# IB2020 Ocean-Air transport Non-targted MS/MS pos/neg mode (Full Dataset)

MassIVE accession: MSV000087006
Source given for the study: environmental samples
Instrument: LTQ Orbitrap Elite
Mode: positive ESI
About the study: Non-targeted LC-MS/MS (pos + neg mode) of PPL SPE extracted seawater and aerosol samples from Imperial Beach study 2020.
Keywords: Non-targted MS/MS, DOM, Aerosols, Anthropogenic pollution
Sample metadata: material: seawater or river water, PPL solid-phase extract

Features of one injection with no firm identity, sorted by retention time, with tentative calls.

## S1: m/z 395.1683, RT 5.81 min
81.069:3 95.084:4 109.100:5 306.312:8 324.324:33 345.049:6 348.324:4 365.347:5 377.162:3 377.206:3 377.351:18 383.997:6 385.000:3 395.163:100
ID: By mass alone: 109.100 C8H13+, 81.069 C6H9+.

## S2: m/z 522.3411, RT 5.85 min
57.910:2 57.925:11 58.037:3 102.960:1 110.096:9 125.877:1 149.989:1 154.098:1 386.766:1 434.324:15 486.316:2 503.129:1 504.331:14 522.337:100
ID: Ion formula C29H48NO7+; adduct and structure open. A better scan would help confirm this.

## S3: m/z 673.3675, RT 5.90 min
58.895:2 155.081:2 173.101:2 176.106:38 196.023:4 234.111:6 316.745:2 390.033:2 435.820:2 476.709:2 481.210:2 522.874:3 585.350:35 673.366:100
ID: Formula candidates: C36H53N2O10+ (score 0.11, explains 40%).

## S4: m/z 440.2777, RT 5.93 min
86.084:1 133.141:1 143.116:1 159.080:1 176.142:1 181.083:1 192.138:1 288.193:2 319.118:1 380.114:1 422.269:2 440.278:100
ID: Tentative composition C27H38NO4+.

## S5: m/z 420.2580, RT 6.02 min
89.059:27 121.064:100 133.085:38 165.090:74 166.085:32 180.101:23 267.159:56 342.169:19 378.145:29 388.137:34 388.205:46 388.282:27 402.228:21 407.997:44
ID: Tentative composition C20H38NO8+.

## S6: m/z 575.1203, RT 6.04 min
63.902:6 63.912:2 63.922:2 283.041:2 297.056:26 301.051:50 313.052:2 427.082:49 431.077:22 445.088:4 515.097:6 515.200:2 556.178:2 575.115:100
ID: Likely formula C21H28O17 ([M+Na]+, ion C21H28NaO17+).

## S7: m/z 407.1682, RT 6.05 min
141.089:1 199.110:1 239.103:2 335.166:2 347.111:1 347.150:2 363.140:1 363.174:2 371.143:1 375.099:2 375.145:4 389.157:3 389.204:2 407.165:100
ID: Ion formula C21H27O8+; adduct and structure open. A better scan would help confirm this.

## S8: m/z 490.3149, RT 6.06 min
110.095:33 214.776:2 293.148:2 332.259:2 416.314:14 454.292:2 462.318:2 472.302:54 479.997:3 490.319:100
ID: Formula candidates: C28H44NO6+ (score 0.96, explains 59%). Top candidate: [M+H]+ of C28H43NO6. Precursor loses H2O to 472.302, C2H2O3 to 416.314. By mass alone: 110.095 C7H12N+.

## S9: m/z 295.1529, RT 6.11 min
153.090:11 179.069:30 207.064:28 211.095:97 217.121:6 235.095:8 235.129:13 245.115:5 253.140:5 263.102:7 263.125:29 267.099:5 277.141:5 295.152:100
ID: Likely formula C16H22O5 ([M+H]+, ion C16H23O5+).

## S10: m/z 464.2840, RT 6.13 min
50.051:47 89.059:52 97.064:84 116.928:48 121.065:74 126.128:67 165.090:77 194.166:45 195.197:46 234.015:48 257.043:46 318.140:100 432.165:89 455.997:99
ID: Ion formula C22H42NO9+; adduct and structure open. A better scan would help confirm this.

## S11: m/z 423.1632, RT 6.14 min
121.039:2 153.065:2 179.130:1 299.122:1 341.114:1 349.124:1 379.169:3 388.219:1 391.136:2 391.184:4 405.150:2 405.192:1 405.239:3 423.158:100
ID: Precursor loses H2O to 405.150, CH4O to 391.136. By mass alone: 153.065 C7H9N2O2+.

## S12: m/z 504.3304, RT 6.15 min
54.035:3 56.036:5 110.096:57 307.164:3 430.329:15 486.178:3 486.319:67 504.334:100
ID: Precursor loses H2O to 486.319, C2H2O3 to 430.329. By mass alone: 110.096 C7H12N+.

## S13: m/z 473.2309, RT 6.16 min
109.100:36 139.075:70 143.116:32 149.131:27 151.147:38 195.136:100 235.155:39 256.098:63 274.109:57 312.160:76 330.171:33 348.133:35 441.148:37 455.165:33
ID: By mass alone: 151.147 C11H19+, 139.075 C8H11O2+, 109.100 C8H13+.

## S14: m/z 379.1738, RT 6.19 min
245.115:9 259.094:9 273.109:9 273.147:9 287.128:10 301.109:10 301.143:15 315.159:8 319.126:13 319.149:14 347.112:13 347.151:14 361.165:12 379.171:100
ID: Ion formula C20H27O7+; adduct and structure open. A better scan would help confirm this.

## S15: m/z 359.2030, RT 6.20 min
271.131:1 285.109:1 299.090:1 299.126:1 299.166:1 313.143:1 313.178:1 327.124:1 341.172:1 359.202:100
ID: Ion formula C14H27N6O5+; adduct and structure open. A better scan would help confirm this.

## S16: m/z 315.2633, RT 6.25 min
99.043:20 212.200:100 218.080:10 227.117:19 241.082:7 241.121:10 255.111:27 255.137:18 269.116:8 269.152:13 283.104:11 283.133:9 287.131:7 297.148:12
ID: Tentative composition C17H35N2O3+. A better scan would help confirm this.

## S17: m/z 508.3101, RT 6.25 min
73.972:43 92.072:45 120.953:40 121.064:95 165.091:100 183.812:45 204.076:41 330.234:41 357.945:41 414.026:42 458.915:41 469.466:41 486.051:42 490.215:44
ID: Ion formula C24H46NO10+; adduct and structure open. A better scan would help confirm this.

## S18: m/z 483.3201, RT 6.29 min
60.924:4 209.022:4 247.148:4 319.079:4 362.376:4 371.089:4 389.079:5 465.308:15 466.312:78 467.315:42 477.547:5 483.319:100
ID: Tentative composition C29H43N2O4+. Much of the strong signal is not assigned to this ion.

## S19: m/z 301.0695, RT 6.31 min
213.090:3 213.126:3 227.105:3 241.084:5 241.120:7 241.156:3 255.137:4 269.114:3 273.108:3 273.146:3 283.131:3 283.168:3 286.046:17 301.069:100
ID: Ion formula C16H13O6+; adduct and structure open.

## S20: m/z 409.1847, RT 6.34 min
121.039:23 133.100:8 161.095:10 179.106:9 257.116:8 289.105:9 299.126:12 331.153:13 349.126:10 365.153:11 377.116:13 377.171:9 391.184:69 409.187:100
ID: Tentative composition C21H29O8+.

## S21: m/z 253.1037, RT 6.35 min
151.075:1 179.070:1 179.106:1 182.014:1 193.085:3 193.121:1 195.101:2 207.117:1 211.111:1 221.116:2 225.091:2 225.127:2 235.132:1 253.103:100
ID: Tentative composition C11H18NaO5+. This ion alone may not settle the call.

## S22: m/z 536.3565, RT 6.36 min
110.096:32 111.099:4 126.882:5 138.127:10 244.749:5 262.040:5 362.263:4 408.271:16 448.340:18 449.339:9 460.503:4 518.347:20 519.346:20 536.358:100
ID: By mass alone: 138.127 C9H16N+, 110.096 C7H12N+.

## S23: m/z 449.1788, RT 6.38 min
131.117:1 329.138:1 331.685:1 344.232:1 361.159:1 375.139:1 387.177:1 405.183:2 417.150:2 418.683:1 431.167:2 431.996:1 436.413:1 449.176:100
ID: Tentative composition C23H29O9+. A better scan would help confirm this.

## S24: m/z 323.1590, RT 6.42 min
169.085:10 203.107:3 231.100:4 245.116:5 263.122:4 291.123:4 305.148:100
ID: Likely formula C16H22N2O5 ([M+H]+, ion C16H23N2O5+).

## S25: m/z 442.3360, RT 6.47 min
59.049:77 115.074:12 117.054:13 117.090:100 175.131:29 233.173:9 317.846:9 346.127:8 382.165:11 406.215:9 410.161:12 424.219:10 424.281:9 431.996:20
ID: Likely PPG (7), CC(O)COC(C)COC(C)COC(C)COC(C)COC(C)COC(C)CO (C21H44O8, [M+NH4]+). Class: Organooxygen compounds.
Ranked candidates for C21H44O8 [M+NH4]+: PPG (7), CC(O)COC(C)COC(C)COC(C)COC(C)COC(C)COC(C)CO 0.85; none of these 0.15

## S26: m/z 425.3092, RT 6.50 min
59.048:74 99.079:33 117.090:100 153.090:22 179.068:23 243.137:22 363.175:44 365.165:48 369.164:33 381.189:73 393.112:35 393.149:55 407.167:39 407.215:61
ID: [M+H]+ of C21H44O8; best candidate, uncertain: PPG (7), CC(O)COC(C)COC(C)COC(C)COC(C)COC(C)COC(C)CO.

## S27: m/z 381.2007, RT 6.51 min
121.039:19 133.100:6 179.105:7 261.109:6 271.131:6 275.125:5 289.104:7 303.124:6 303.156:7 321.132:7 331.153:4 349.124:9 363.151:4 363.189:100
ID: Formula candidates: C19H29N2O6+ (score 0.96, explains 59%). Top candidate: [M+H]+ of C19H28N2O6. Precursor loses H2O to 363.189. By mass alone: 133.100 C10H13+.

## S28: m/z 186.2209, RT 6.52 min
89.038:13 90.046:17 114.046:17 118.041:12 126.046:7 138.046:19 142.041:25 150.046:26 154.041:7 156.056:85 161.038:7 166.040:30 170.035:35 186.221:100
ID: Not annotated.

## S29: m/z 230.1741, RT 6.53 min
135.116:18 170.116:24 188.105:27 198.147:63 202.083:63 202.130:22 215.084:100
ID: Ion formula C12H24NO3+; adduct and structure open. A better scan would help confirm this.
